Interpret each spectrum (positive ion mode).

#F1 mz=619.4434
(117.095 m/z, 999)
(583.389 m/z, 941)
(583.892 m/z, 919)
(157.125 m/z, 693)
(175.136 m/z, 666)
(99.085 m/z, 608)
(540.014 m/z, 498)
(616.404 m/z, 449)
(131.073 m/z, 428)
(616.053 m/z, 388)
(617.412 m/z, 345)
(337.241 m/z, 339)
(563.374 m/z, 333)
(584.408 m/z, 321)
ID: Mass differences fit H2O + NH3 to 584.408. No formula scored well. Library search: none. Elutes at 8.3 min.

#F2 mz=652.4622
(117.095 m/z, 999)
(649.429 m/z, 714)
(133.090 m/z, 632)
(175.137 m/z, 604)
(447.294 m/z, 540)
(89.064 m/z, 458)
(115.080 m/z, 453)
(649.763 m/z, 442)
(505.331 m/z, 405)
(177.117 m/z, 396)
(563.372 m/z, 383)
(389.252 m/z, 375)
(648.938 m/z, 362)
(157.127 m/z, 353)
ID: No formula scored well. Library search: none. Elutes at 9.4 min.

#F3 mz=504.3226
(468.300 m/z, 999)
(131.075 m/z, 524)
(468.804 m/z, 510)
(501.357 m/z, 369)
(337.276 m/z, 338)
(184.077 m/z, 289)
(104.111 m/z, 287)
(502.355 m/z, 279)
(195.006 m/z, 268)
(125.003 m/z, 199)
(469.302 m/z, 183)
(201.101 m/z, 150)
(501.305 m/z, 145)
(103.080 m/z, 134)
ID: Mass differences fit 2 H2O to 468.300. No formula scored well. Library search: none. Elutes at 6.6 min.

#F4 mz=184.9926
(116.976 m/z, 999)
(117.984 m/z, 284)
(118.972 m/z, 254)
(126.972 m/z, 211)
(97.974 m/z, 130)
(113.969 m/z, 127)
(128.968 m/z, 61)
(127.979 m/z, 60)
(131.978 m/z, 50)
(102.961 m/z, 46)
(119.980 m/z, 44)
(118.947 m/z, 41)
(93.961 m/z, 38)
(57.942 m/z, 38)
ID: Reads as inorganic or metal-containing ion. Confidence 0.80. Elutes at 12.4 min.

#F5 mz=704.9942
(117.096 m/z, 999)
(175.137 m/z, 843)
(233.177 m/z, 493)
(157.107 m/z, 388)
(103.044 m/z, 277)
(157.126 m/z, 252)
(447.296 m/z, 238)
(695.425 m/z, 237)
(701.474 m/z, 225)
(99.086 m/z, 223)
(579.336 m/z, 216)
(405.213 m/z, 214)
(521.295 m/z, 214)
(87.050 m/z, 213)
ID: Ranked ion formulas (unconfirmed): C19H22BrF3KN4O14+ 0.50. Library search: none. Elutes at 8.2 min.

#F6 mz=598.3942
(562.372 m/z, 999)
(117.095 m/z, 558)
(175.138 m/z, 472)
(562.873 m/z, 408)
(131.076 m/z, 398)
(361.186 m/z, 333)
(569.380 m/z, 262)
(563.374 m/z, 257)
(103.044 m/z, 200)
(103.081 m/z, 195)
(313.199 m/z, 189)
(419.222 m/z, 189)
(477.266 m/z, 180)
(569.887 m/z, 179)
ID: Mass differences fit 2 H2O to 562.372. No formula scored well. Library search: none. Elutes at 7.6 min.

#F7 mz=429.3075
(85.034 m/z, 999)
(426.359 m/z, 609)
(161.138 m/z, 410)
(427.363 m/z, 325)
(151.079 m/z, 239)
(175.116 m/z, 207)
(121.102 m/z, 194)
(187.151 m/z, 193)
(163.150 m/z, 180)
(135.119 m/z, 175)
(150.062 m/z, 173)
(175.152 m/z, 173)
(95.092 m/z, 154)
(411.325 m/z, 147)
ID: No formula scored well. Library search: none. Elutes at 7.1 min.

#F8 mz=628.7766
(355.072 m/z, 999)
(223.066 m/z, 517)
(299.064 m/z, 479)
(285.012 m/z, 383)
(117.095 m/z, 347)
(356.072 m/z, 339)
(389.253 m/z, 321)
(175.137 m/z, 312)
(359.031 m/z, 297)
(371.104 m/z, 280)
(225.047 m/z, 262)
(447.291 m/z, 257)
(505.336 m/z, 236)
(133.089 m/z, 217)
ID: Reads as siloxane background ion. Confidence 0.95. Elutes at 9.1 min.

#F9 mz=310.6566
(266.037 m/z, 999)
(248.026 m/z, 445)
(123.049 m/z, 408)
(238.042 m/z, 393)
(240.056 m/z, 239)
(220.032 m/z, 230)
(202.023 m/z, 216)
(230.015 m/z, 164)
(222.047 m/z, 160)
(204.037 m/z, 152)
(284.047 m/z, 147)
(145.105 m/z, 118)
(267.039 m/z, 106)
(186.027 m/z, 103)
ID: No formula scored well. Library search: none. Elutes at 6.3 min.

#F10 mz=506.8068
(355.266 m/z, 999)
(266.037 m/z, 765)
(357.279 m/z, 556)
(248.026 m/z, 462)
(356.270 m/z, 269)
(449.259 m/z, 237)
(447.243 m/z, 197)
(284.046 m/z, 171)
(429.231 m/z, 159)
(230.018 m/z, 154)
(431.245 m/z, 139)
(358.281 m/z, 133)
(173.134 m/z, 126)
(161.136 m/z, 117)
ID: No formula scored well. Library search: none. Elutes at 6.3 min.

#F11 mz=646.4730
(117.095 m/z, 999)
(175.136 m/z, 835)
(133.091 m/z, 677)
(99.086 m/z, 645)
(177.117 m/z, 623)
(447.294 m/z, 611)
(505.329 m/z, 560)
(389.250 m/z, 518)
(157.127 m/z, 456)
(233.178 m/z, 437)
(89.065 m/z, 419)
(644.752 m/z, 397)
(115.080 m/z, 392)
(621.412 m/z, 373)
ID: Ion formula probably C31H68NO12+. The call may need more than this one scan. Some main peaks are unassigned, so the spectrum may be mixed. Elutes at 9.2 min.

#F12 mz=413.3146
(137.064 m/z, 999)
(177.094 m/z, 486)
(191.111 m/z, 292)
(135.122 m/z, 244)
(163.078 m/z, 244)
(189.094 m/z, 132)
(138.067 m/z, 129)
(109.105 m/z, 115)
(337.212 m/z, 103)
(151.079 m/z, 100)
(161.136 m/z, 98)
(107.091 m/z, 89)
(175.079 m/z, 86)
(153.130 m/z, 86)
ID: No formula scored well. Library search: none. Elutes at 7.0 min.

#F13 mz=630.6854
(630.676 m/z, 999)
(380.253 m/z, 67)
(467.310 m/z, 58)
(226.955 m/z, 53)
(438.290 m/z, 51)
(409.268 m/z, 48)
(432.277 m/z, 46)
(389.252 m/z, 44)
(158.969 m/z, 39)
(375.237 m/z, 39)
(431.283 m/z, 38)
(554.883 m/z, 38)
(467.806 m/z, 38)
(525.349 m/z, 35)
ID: Reads as inorganic or metal-containing ion. This scan alone may not settle the call. Confidence 0.70. Elutes at 11.6 min.

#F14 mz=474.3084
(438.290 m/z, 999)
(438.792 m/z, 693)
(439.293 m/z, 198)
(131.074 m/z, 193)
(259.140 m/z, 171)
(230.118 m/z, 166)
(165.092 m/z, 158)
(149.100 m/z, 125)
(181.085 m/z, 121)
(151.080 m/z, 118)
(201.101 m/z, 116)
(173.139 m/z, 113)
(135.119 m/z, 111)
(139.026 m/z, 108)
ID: Mass differences fit 2 H2O to 438.290. No formula scored well. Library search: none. Elutes at 7.2 min.

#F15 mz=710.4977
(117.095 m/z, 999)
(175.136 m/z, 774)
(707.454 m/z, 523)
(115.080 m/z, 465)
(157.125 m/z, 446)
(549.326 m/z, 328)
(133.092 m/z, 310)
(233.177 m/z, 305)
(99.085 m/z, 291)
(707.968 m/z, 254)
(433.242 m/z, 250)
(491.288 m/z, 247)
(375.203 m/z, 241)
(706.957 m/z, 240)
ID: No formula scored well. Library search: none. Elutes at 8.7 min.

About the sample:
Organism or sample type: Mus musculus
Acquired on: impact
Sample: method: LC-MS C18 positive ESI, maXis Impact; latitude and longitude as deposited: 32.84 N, 117.26 W; infection phase: post; treatment: uninfected control; time: day 24 post-infection; material: feces; health: healthy; extract: 50% methanol
